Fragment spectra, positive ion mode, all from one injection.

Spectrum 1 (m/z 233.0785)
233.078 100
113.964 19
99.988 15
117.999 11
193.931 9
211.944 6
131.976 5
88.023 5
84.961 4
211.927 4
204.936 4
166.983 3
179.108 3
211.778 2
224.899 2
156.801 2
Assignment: Reads as inorganic or metal-containing ion. This scan alone may not settle the call. Retention 537 s.

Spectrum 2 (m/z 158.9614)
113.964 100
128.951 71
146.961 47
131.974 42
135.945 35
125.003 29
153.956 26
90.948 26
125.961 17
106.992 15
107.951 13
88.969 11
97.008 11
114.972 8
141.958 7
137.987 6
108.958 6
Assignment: Reads as inorganic or metal-containing ion. Retention 538 s.

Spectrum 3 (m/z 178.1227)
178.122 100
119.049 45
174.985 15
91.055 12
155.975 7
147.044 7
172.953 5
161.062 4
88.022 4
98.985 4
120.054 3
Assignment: Best ion formula, uncertain: C11H16NO+. Retention 538 s.
Assigned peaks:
  178.122 precursor
  119.049 C8H7O+ (C3H9N lost)
  91.055 C7H7+ (C4H9NO lost)

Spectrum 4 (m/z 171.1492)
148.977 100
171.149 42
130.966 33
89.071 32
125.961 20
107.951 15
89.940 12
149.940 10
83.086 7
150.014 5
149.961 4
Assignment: Best ion formula, uncertain: C9H19N2O+. This spectrum alone may not be enough to confirm it. Much of the strong signal is not assigned to this ion. Retention 538 s.

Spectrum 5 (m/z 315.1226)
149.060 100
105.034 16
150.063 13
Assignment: Tentatively Diethylene glycol dibenzoate, O=C(OCCOCCOC(=O)c1ccccc1)c1ccccc1 (C18H18O5, [M+H]+). Retention 538 s.
Assigned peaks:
  149.060 C9H9O2+
  105.034 C7H5O+
Chance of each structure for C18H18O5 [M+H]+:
  Diethylene glycol dibenzoate, O=C(OCCOCCOC(=O)c1ccccc1)c1ccccc1: 0.57
  other: 0.43

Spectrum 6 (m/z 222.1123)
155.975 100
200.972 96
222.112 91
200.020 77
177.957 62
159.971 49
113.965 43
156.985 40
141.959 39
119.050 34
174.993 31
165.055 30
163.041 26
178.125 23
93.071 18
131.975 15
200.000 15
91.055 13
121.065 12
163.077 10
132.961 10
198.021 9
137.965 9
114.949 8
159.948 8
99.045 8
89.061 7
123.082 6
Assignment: Best ion formula, uncertain: C12H16NO3+. This spectrum alone may not be enough to confirm it. Much of the strong signal is not assigned to this ion. Retention 539 s.

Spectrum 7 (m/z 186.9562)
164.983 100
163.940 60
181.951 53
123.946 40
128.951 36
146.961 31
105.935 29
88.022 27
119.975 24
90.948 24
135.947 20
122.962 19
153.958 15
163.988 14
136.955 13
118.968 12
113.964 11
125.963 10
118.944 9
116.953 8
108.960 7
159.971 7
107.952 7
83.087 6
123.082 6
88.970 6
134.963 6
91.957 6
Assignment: Reads as inorganic or metal-containing ion. Retention 539 s.

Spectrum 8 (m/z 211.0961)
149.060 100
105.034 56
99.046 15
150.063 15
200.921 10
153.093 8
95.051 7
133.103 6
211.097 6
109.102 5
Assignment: Tentatively 2-(2-Hydroxyethoxy)ethyl benzoate, O=C(OCCOCCO)c1ccccc1 (C11H14O4, [M+H]+). Likely class: Benzene and substituted derivatives. Retention 539 s.
Assigned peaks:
  211.097 precursor
  149.060 C9H9O2+ (C2H6O2 lost)
  109.102 C8H13+
  105.034 C7H5O+
Chance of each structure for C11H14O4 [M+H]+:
  2-(2-Hydroxyethoxy)ethyl benzoate, O=C(OCCOCCO)c1ccccc1: 0.64
  other: 0.36

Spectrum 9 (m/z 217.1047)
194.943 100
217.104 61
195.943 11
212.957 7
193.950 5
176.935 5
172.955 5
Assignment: Reads as inorganic or metal-containing ion. Retention 540 s.

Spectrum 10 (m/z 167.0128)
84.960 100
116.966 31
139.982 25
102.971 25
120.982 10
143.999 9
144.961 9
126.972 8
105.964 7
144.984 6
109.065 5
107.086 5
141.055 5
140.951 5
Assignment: Reads as inorganic or metal-containing ion. Retention 540 s.

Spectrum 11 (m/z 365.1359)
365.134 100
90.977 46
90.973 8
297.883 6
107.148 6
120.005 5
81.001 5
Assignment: Best ion formula, uncertain: C20H22NaO5+. This scan alone may not settle the call. Retention 540 s.

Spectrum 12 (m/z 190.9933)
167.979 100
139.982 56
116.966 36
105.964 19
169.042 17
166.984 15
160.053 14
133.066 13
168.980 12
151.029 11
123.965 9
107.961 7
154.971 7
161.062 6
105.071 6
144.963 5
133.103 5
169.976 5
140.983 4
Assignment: Reads as inorganic or metal-containing ion. Retention 540 s.

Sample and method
Source given for the study: drinking fountain
MS platform: Q Exactive
Preparation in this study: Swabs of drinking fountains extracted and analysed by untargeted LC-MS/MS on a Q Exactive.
Material: drinking fountain swab
Setting: public drinking fountain
Title: Wide MS Course Human Habitat Group 5
Keywords: Metabolomics, Meta-metabolimcs
Accession: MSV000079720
